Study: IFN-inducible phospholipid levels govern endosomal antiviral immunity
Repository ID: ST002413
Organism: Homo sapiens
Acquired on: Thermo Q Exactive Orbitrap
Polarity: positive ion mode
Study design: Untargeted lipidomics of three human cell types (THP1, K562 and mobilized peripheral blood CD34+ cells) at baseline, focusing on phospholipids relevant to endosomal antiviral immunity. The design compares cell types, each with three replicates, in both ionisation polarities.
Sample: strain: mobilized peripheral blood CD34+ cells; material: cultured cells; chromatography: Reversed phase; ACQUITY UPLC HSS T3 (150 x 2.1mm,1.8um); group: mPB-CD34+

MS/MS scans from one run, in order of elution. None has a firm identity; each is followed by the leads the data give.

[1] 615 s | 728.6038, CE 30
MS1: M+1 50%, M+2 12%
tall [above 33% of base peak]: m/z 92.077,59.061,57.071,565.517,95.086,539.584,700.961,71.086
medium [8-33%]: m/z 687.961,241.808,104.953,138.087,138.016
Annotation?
Ion formula probably C42H82NO8+. Much of the strong signal is not assigned to this ion.

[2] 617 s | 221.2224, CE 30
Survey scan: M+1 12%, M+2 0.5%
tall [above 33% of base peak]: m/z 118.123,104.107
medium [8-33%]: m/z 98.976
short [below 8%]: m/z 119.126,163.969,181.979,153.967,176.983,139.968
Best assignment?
By mass alone: 118.123 C6H16NO+, 104.107 C5H14NO+.

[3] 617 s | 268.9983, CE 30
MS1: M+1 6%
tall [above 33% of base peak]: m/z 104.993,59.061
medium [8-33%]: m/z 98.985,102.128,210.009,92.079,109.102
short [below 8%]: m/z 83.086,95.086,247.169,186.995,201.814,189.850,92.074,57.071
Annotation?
Reads as salt cluster ion (C6H9O6Na4+).
